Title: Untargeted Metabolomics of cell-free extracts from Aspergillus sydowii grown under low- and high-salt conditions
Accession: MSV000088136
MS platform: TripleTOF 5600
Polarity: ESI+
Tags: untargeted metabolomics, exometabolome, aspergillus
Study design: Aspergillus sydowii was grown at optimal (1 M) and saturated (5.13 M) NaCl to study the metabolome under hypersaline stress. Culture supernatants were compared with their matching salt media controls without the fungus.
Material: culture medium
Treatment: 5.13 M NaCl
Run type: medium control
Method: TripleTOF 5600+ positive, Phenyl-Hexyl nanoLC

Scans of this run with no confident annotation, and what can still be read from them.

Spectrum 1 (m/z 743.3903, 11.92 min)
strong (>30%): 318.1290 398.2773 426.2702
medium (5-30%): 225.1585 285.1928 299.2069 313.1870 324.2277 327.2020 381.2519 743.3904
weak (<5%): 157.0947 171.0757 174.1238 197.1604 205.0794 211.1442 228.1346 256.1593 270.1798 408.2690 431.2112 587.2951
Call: No formula scored well. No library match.

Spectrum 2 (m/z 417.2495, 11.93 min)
strong (>30%): 199.1434 [C10H19N2O2+] 219.1116 [C12H15N2O2+ (C10H18N2O2 lost)] 247.1192 [C12H15N4O2+ (C10H18O2 lost)]
medium (5-30%): 120.0789 266.9959 283.0890 301.1084 355.0625 355.0775 357.1260 363.3034 399.2347
weak (<5%): 130.0888 146.0857 155.0836 171.1474 191.1210 201.1156 245.1214 247.1020 255.1115 263.1635 272.1699 275.1070 323.1239 376.0797 399.2104 417.2478 [C22H33N4O4+ (precursor)]
Call: Tentative composition C22H33N4O4+.

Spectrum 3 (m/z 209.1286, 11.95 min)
strong (>30%): 181.1346 [C10H17N2O+ (CO lost)] 209.1303 [C11H17N2O2+ (precursor)]
medium (5-30%): 124.1134 [C8H14N+ (C3H3NO2 lost)] 139.0396 153.1375 [C9H17N2+ (C2O2 lost)] 163.0355 163.1230 [C10H15N2+ (CH2O2 lost)] 166.0867 [C9H12NO2+ (C2H5N lost)] 191.1354
weak (<5%): 86.0968 113.0745 115.0749 120.0879 121.0282 135.0850 153.0661 [C7H9N2O2+ (C4H8 lost)] 153.0938 163.0747 163.0921 167.0622 167.0734 181.0849 191.0348
Call: Tentative composition C11H17N2O2+.

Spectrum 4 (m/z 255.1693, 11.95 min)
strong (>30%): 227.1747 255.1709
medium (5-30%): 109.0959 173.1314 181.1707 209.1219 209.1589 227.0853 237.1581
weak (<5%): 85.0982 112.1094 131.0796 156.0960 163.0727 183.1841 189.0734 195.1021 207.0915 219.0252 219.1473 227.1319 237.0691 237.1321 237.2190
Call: Losses from the precursor: H2O to 237.1581, CO to 227.1747, C2H2O3 to 181.1707. Ranked ion formulas (unconfirmed): C13H23N2O3+ 0.77. If right, neutral C13H22N2O3, [M+H]+. Assuming C13H23N2O3+: fragments: 237.1581 C13H21N2O2+, 227.1747 C12H23N2O2+, 181.1707 C11H21N2+. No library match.

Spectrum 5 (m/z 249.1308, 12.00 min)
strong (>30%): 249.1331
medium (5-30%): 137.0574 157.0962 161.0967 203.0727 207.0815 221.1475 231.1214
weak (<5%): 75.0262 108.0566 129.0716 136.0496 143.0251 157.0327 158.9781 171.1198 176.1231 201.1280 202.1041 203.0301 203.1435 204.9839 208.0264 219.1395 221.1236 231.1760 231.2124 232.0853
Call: Losses from the precursor: H2O to 231.1214, CH4S to 201.1280. No formula scored well. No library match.

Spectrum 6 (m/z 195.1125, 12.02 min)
strong (>30%): 195.1115 [C10H15N2O2+ (precursor)]
medium (5-30%): 149.1071 [C9H13N2+ (CH2O2 lost)] 177.0538 177.1035 [C10H13N2O+ (H2O lost)]
weak (<5%): 123.0935 [C7H11N2+ (C3H4O2 lost)] 139.1100 149.0261 149.0525 153.0528 163.0370 167.0693 177.0195 177.1641
Call: Ion formula C10H15N2O2+; adduct and structure open. This scan alone may not settle the call.

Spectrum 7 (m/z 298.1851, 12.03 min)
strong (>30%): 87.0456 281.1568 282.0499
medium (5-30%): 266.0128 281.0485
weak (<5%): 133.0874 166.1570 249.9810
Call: Tentative composition C12H28NO7+. Another ion of the same compound would help confirm this.

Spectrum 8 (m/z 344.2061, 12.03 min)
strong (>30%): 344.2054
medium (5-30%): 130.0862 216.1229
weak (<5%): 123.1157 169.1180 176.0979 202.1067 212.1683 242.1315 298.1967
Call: Ranked ion formulas (unconfirmed): C17H30NO6+ 0.81. If right, neutral C17H29NO6, [M+H]+. Assuming C17H30NO6+: fragments: 216.1229 C10H18NO4+, 202.1067 C9H16NO4+, 130.0862 C6H12NO2+, 123.1157 C9H15+. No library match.

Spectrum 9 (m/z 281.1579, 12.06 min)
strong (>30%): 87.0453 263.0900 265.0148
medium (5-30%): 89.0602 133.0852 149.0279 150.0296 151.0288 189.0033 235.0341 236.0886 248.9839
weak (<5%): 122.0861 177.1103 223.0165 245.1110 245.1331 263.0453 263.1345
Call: Small ions: 89.0602 C4H9O2+, 87.0453 C4H7O2+. No formula scored well. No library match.

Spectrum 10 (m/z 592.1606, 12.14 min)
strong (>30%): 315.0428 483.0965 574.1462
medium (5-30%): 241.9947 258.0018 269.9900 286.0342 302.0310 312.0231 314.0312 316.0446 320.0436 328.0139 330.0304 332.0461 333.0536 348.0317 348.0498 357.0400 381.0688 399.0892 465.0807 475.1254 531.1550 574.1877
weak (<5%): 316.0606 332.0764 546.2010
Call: Ranked ion formulas (unconfirmed): C34H26NO9+ 0.52. Assuming C34H26NO9+: fragment formulas: 574.1462 C34H24NO8+, 399.0892 C24H15O6+, 348.0498 C19H10NO6+, 332.0764 C16H14NO7+, 320.0436 C14H10NO8+, 316.0606 C19H10NO4+, 314.0312 C15H8NO7+, 302.0310 C14H8NO7+, 286.0342 C14H8NO6+. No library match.

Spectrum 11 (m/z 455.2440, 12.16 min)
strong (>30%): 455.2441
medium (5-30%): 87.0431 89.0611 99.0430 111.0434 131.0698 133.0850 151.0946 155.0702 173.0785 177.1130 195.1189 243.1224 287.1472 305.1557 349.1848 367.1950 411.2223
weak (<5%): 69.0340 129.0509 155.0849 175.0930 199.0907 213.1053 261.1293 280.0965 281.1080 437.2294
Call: Small ions: 89.0611 C4H9O2+, 87.0431 C4H7O2+. No formula scored well. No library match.

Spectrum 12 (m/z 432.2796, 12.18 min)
strong (>30%): 133.0855 [C6H13O3+] 415.2537 [C18H39O10+ (NH3 lost)]
medium (5-30%): 89.0607 [C4H9O2+] 177.1115 [C8H17O4+] 221.1377 [C10H21O5+] 327.2047 371.2249 [C16H35O9+ (C2H7NO lost)]
weak (<5%): 265.1641
Call: Likely Nonaethylene glycol, OCCOCCOCCOCCOCCOCCOCCOCCOCCO (C18H38O10, [M+NH4]+). Class: Organooxygen compounds.
Ranked candidates for C18H38O10 [M+NH4]+: Nonaethylene glycol, OCCOCCOCCOCCOCCOCCOCCOCCOCCO (0.86) | none of these (0.14)

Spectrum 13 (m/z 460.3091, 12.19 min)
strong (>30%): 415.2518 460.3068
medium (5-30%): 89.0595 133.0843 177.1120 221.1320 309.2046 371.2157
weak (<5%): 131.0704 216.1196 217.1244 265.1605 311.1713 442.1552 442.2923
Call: Losses from the precursor: C2H7N to 415.2518. Small ions: 89.0595 C4H9O2+. No formula scored well. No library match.

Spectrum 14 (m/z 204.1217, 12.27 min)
strong (>30%): 130.0499 [C5H8NO3+ (C4H10O lost)] 158.9745 162.1134 [C7H16NO3+ (C2H2O lost)] 186.1123 [C9H16NO3+ (H2O lost)] 204.1252 [C9H18NO4+ (precursor)]
medium (5-30%): 60.0487 102.0559 [C4H8NO2+ (C5H10O2 lost)] 130.9763 144.1052 158.0385 158.1160 159.9897 169.0832 187.1006
weak (<5%): 84.0925 86.0941 88.0442 102.9545 106.0509 [C3H8NO3+ (C6H10O lost)] 123.0800 145.9611 148.0570 148.0802 158.0001 158.0110 188.9839
Call: Tentative composition C9H18NO4+. This scan alone may not settle the call.

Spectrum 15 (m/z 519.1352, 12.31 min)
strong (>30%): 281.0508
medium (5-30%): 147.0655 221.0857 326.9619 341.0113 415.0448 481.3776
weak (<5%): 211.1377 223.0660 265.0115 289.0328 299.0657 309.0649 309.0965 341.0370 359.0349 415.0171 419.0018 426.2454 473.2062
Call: Reads as siloxane background ion.

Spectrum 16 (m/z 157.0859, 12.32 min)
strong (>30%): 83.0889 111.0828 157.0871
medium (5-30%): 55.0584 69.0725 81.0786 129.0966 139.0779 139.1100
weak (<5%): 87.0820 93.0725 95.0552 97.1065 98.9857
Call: Ion formula C8H13O3+; adduct and structure open. Another ion of the same compound would help confirm this. Some main peaks are unassigned, so the spectrum may be mixed.

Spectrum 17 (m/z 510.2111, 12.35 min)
strong (>30%): 418.1247 474.1901 [C28H28NO6+ (2 H2O lost)]
medium (5-30%): 334.1389 417.1510 492.1979 [C28H30NO7+ (H2O lost)] 492.2193
weak (<5%): 226.0058 264.0557 285.0297 334.1157 335.1211 335.1353 350.1586 389.1139 400.1619 417.1039 436.1440 [C24H22NO7+ (C4H10O lost)] 445.1741 446.1866 446.2223 464.1128 464.2225
Call: Tentative composition C28H32NO8+.

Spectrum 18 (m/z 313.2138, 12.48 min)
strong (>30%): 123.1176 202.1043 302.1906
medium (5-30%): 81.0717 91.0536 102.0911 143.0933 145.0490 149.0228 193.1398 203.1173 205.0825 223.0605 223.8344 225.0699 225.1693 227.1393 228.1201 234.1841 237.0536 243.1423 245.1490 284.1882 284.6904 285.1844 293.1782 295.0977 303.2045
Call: Losses from the precursor: C2H4 to 285.1844. Small ions: 123.1176 C9H15+. No formula scored well. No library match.

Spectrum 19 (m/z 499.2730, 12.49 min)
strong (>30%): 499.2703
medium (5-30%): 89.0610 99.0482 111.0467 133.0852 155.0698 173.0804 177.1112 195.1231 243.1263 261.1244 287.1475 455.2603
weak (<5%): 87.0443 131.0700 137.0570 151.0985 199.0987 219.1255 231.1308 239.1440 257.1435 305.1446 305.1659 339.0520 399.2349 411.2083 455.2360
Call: Small ions: 89.0610 C4H9O2+, 87.0443 C4H7O2+. No formula scored well. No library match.
